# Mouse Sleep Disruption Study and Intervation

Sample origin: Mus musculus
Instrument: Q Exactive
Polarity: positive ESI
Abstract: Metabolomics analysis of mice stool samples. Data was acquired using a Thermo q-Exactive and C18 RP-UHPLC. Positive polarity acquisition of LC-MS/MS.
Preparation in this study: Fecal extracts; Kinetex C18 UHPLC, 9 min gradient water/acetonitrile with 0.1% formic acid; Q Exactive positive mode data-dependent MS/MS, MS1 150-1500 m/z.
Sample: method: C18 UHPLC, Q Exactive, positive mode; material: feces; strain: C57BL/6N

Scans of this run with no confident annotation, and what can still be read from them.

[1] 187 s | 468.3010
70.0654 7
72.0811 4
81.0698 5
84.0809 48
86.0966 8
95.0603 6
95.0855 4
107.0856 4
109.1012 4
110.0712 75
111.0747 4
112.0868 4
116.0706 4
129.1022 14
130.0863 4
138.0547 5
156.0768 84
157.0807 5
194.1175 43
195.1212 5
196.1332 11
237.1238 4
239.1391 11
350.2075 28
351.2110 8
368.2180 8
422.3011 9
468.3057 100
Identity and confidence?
By mass alone: 95.0603 C5H7N2+, 86.0966 C5H12N+, 84.0809 C5H10N+, 81.0698 C6H9+, 70.0654 C4H8N+. Commonly read as 84.0809 (lysine or pipecolate immonium), though other structures fit. No formula scored well. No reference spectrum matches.

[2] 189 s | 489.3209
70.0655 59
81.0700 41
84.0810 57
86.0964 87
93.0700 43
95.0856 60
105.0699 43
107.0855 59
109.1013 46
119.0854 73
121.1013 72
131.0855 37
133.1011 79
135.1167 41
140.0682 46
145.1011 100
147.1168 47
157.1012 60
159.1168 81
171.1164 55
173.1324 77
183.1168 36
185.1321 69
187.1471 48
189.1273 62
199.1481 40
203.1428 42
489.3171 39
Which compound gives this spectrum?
By mass alone: 173.1324 C13H17+, 171.1164 C13H15+, 159.1168 C12H15+, 157.1012 C12H13+, 147.1168 C11H15+, 145.1011 C11H13+, 135.1167 C10H15+, 133.1011 C10H13+, 131.0855 C10H11+, 121.1013 C9H13+, 119.0854 C9H11+, 109.1013 C8H13+, 107.0855 C8H11+, 105.0699 C8H9+, 95.0856 C7H11+, 93.0700 C7H9+, 86.0964 C5H12N+, 84.0810 C5H10N+, 81.0700 C6H9+, 70.0655 C4H8N+. Commonly read as 86.0964 (leucine or isoleucine immonium), 84.0810 (lysine or pipecolate immonium), 70.0655 (proline immonium), though other structures fit. No formula scored well. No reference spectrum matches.

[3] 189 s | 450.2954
70.0655 5 C4H8N+
72.0809 4
81.0701 4
83.0604 2
84.0809 10 C5H10N+
86.0966 7 C5H12N+
93.0700 4
95.0603 5 C5H7N2+
95.0854 3
109.1012 2
110.0712 100 C5H8N3+
112.0866 4
116.0705 6 C5H10NO2+
140.0680 47
141.0721 3
156.0767 58 C6H10N3O2+
450.2961 74 C24H40N3O5+ precursor
Best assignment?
The ion is C24H40N3O5+. A better scan would help confirm this. Confidence 0.96.

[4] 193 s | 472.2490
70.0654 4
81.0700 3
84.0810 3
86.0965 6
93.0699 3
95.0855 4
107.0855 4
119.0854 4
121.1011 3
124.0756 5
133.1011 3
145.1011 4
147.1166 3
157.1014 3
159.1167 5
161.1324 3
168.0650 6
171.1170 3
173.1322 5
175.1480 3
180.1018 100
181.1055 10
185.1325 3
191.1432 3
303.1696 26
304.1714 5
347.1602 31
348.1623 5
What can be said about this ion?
By mass alone: 173.1322 C13H17+, 86.0965 C5H12N+. No formula scored well. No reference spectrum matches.

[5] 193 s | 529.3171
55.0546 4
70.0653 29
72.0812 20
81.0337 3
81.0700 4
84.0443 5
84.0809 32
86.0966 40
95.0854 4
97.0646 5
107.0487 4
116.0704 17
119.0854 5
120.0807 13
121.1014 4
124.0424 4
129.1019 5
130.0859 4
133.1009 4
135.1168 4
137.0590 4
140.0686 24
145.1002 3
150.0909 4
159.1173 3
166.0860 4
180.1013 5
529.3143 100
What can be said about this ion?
By mass alone: 159.1173 C12H15+, 135.1168 C10H15+, 133.1009 C10H13+, 121.1014 C9H13+, 119.0854 C9H11+, 116.0704 C5H10NO2+, 95.0854 C7H11+, 86.0966 C5H12N+, 84.0809 C5H10N+, 84.0443 C4H6NO+, 81.0700 C6H9+, 72.0812 C4H10N+, 70.0653 C4H8N+, 55.0546 C4H7+. Commonly read as 86.0966 (leucine or isoleucine immonium), 84.0809 (lysine or pipecolate immonium), 70.0653 (proline immonium), though other structures fit. No formula scored well. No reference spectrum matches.

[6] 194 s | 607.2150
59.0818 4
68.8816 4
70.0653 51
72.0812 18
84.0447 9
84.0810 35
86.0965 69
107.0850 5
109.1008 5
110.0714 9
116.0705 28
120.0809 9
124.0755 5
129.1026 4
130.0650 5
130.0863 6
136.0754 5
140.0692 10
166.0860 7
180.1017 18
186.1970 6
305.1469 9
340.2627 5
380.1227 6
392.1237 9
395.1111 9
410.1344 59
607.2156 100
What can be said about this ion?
By mass alone: 130.0650 C9H8N+, 129.1026 C6H13N2O+, 116.0705 C5H10NO2+, 109.1008 C8H13+, 107.0850 C8H11+, 86.0965 C5H12N+, 84.0810 C5H10N+, 84.0447 C4H6NO+, 72.0812 C4H10N+, 70.0653 C4H8N+. Commonly read as 86.0965 (leucine or isoleucine immonium), 84.0810 (lysine or pipecolate immonium), 70.0653 (proline immonium), though other structures fit. No formula scored well. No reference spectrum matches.

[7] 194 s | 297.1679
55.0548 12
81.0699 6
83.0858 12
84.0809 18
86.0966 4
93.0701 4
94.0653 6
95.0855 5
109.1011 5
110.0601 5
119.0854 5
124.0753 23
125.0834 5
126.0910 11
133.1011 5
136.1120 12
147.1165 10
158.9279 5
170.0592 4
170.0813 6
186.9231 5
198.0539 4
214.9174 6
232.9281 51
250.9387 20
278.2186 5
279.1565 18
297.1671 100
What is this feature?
Precursor loses H2O to 279.1565. By mass alone: 147.1165 C11H15+, 136.1120 C9H14N+, 133.1011 C10H13+, 119.0854 C9H11+, 109.1011 C8H13+, 95.0855 C7H11+, 94.0653 C6H8N+, 93.0701 C7H9+, 86.0966 C5H12N+, 84.0809 C5H10N+, 83.0858 C6H11+, 81.0699 C6H9+, 55.0548 C4H7+. Commonly read as 84.0809 (lysine or pipecolate immonium), though other structures fit. No formula scored well. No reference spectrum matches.

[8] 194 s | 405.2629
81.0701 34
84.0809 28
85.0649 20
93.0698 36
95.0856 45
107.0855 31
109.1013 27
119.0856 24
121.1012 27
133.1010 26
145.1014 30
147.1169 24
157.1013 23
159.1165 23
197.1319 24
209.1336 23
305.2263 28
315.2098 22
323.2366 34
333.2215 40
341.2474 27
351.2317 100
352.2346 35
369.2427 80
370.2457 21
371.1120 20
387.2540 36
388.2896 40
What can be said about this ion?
Precursor loses H2O to 387.2540, 2 H2O to 369.2427, 3 H2O to 351.2317, CH2O2 + H2O to 341.2474. By mass alone: 159.1165 C12H15+, 157.1013 C12H13+, 147.1169 C11H15+, 145.1014 C11H13+, 133.1010 C10H13+, 121.1012 C9H13+, 119.0856 C9H11+, 109.1013 C8H13+, 107.0855 C8H11+, 95.0856 C7H11+, 93.0698 C7H9+, 84.0809 C5H10N+, 81.0701 C6H9+. Commonly read as 84.0809 (lysine or pipecolate immonium), though other structures fit. No formula scored well. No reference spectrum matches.

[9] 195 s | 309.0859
81.0700 3
93.0699 2
206.0831 4
235.0871 2
263.0811 93 C16H11N2O2+ loss of CH2O2
264.0843 17
273.1844 2
281.0915 42 C16H13N2O3+ loss of CO
282.0946 8
291.1562 3
291.1951 2
309.0861 100 C17H13N2O4+ precursor
What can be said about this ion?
[M+H]+ of C17H12N2O4, probably Flazin, O=C(O)c1cc2c([nH]c3ccccc32)c(-c2ccc(CO)o2)n1. Confidence 0.80.
Possible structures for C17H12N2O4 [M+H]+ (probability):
  Flazin, O=C(O)c1cc2c([nH]c3ccccc32)c(-c2ccc(CO)o2)n1 (0.80)
  not listed (0.20)

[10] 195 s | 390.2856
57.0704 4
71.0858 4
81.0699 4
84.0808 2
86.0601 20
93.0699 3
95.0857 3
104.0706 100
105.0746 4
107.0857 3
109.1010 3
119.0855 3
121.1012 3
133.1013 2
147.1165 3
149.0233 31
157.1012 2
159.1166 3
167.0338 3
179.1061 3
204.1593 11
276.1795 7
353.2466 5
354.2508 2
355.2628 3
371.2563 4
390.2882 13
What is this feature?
By mass alone: 104.0706 C4H10NO2+, 86.0601 C4H8NO+. No formula scored well. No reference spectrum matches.

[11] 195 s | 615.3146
70.0655 6 C4H8N+
86.0965 9 C5H12N+
146.0576 14 C7H9NNaO+
148.0732 31 C7H11NNaO+
158.0941 6 C9H13NNa+
188.0680 6 C9H11NNaO2+
189.0759 11
190.0837 35 C9H13NNaO2+
202.0837 100 C10H13NNaO2+
203.0872 13
279.1458 7
281.1617 9
307.1400 7
313.1513 28
314.1540 7
315.1674 16
321.1563 10
322.1631 11
325.1518 27
326.1555 7
327.1668 8
365.1471 29
366.1528 48
367.1586 13
490.2308 24
491.2366 19 C28H36NaO6+ loss of C5H8N4
492.2451 15 C26H35N3NaO5+ loss of C7H9NO
615.3145 64 C33H44N4NaO6+ precursor
What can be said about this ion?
Tentatively Urobilinogen, CCC1=C(C)C(Cc2[nH]c(Cc3[nH]c(CC4NC(=O)C(C)=C4CC)c(C)c3CCC(=O)O)c(CCC(=O)O)c2C)NC1=O (C33H44N4O6, [M+Na]+). Confidence 0.64.
Possible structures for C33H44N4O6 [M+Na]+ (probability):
  Urobilinogen, CCC1=C(C)C(Cc2[nH]c(Cc3[nH]c(CC4NC(=O)C(C)=C4CC)c(C)c3CCC(=O)O)c(CCC(=O)O)c2C)NC1=O (0.64)
  CCC1=C(C)C(Cc2[nH]c(Cc3[nH]c(CC4NC(=O)C(CC)=C4C)c(C)c3CCC(=O)O)c(CCC(=O)O)c2C)NC1=O (0.04)
  not listed (0.32)

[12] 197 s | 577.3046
70.0654 15 C4H8N+
72.0810 13 C4H10N+
84.0808 24 C5H10N+
86.0965 27 C5H12N+
110.0706 10 C5H8N3+
116.0705 12 C5H10NO2+
120.0804 14
122.0268 13
122.0598 11 C7H8NO+
124.0756 16 C7H10NO+
140.0702 76 C7H10NO2+
148.0757 85 C9H10NO+
149.0786 4
164.0706 58 C9H10NO2+
165.0739 6
166.0860 55 C9H12NO2+
271.1429 5 C16H19N2O2+
287.1382 75 C16H19N2O3+
288.1417 11
291.1692 7 C16H23N2O3+
311.1379 100 C18H19N2O3+
312.1440 34
313.1538 82 C18H21N2O3+
314.1562 24
436.2221 41 C25H30N3O4+ loss of C7H11NO2
437.2267 15
452.2166 57 C25H30N3O5+ loss of C7H11NO
453.2222 21
Annotation?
Best ion formula, uncertain: C32H41N4O6+. Confidence 0.56.

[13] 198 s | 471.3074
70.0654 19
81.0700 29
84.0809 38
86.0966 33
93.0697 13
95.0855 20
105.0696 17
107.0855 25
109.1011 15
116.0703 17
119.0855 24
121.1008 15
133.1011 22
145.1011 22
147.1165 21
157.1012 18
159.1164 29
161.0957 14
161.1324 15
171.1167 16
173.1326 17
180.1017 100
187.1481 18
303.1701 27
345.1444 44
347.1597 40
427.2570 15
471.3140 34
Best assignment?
By mass alone: 173.1326 C13H17+, 171.1167 C13H15+, 161.1324 C12H17+, 159.1164 C12H15+, 157.1012 C12H13+, 147.1165 C11H15+, 145.1011 C11H13+, 133.1011 C10H13+, 121.1008 C9H13+, 119.0855 C9H11+, 116.0703 C5H10NO2+, 109.1011 C8H13+, 107.0855 C8H11+, 105.0696 C8H9+, 95.0855 C7H11+, 93.0697 C7H9+, 86.0966 C5H12N+, 84.0809 C5H10N+, 81.0700 C6H9+, 70.0654 C4H8N+. Commonly read as 86.0966 (leucine or isoleucine immonium), 84.0809 (lysine or pipecolate immonium), 70.0654 (proline immonium), though other structures fit. No formula scored well. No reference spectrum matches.

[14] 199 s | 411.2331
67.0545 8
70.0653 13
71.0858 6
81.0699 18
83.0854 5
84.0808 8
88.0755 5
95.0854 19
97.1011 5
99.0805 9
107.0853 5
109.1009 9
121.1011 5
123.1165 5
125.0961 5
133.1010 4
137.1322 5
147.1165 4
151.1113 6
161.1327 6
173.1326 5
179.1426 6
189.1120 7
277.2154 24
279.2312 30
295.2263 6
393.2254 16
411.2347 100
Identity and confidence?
By mass alone: 173.1326 C13H17+, 161.1327 C12H17+, 147.1165 C11H15+, 137.1322 C10H17+, 133.1010 C10H13+, 123.1165 C9H15+, 121.1011 C9H13+, 109.1009 C8H13+, 107.0853 C8H11+, 97.1011 C7H13+, 95.0854 C7H11+, 88.0755 C4H10NO+, 84.0808 C5H10N+, 83.0854 C6H11+, 81.0699 C6H9+, 71.0858 C5H11+, 70.0653 C4H8N+, 67.0545 C5H7+. Commonly read as 84.0808 (lysine or pipecolate immonium), 70.0653 (proline immonium), though other structures fit. No formula scored well. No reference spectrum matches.

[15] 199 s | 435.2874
55.0547 3
69.0701 4
70.0654 5 C4H8N+
71.0858 8 C5H11+
79.0543 3
81.0699 7 C6H9+
83.0856 4 C6H11+
84.0809 5 C5H10N+
93.0699 5 C7H9+
95.0854 5 C7H11+
97.1011 9 C7H13+
99.0805 5 C6H11O+
105.0698 4
107.0856 5 C8H11+
109.1011 3
114.0912 3
119.0854 4
121.1009 3
123.0551 100 C6H7N2O+
124.0392 47 C6H6NO2+
125.0960 9 C8H13O+
133.1010 4 C10H13+
135.1165 4
147.1158 3
161.1323 3
189.1115 7 C9H17O4+
417.2742 4
435.2869 18 C24H39N2O5+ precursor
Which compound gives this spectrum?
Best ion formula, uncertain: C24H39N2O5+. A better scan would help confirm this. Confidence 0.68.

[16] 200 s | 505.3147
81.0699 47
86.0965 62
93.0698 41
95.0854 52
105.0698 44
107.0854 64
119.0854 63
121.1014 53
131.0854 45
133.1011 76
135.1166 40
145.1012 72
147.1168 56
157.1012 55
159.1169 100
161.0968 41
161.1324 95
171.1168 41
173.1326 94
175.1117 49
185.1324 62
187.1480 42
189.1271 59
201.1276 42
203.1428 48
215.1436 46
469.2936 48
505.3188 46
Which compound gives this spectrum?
Precursor loses 2 H2O to 469.2936. By mass alone: 173.1326 C13H17+, 171.1168 C13H15+, 161.1324 C12H17+, 159.1169 C12H15+, 157.1012 C12H13+, 147.1168 C11H15+, 145.1012 C11H13+, 135.1166 C10H15+, 133.1011 C10H13+, 131.0854 C10H11+, 121.1014 C9H13+, 119.0854 C9H11+, 107.0854 C8H11+, 105.0698 C8H9+, 95.0854 C7H11+, 93.0698 C7H9+, 86.0965 C5H12N+, 81.0699 C6H9+. Commonly read as 86.0965 (leucine or isoleucine immonium), though other structures fit. No formula scored well. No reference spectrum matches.

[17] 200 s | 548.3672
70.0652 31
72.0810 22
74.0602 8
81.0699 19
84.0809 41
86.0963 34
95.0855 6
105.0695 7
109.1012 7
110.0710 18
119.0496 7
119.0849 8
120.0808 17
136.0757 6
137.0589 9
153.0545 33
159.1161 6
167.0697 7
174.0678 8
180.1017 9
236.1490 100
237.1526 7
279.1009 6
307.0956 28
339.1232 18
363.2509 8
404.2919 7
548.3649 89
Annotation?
By mass alone: 119.0849 C9H11+, 109.1012 C8H13+, 105.0695 C8H9+, 95.0855 C7H11+, 86.0963 C5H12N+, 84.0809 C5H10N+, 81.0699 C6H9+, 74.0602 C3H8NO+, 72.0810 C4H10N+, 70.0652 C4H8N+. Commonly read as 86.0963 (leucine or isoleucine immonium), 84.0809 (lysine or pipecolate immonium), 70.0652 (proline immonium), though other structures fit. Tentative formulas, best first: C28H55NO7P+, score 0.17; C30H50N3O6+, score 0.10. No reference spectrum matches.

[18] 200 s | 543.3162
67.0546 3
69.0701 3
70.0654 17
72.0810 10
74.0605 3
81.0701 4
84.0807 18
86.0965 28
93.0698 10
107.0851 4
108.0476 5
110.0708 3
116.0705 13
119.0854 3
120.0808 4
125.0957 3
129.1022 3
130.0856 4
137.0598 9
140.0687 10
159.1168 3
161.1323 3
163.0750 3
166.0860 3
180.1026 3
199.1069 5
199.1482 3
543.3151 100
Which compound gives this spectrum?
By mass alone: 161.1323 C12H17+, 159.1168 C12H15+, 119.0854 C9H11+, 116.0705 C5H10NO2+, 107.0851 C8H11+, 93.0698 C7H9+, 86.0965 C5H12N+, 84.0807 C5H10N+, 81.0701 C6H9+, 74.0605 C3H8NO+, 72.0810 C4H10N+, 70.0654 C4H8N+, 69.0701 C5H9+, 67.0546 C5H7+. Commonly read as 86.0965 (leucine or isoleucine immonium), 84.0807 (lysine or pipecolate immonium), 70.0654 (proline immonium), though other structures fit. No formula scored well. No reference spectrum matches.

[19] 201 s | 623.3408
70.0653 33 C4H8N+
72.0809 24 C4H10N+
84.0809 29 C5H10N+
86.0964 65 C5H12N+
95.0852 6 C7H11+
110.0712 10 C5H8N3+
116.0705 22 C5H10NO2+
120.0808 26
136.0757 10 C8H10NO+
140.0687 10
148.0755 8 C9H10NO+
164.0704 9 C9H10NO2+
166.0860 10 C9H12NO2+
173.1312 6 C13H17+
180.1017 13 C10H14NO2+
232.0702 13 C11H10N3O3+
295.6746 7
299.1381 34 C17H19N2O3+
301.1536 11 C17H21N2O3+
343.1650 23 C19H23N2O4+
373.1751 20 C20H25N2O5+
374.1798 8
427.0973 6
466.2338 100
467.2388 57 C28H35O6+ loss of C6H12N4O
468.2493 9 C26H34N3O5+ loss of C8H13NO2
591.3149 42 C33H43N4O6+ loss of CH4O
592.3196 8
What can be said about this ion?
Ion C34H47N4O7+, likely [M+H]+ of C34H46N4O7; structure open. A better scan would help confirm this. Confidence 0.76.
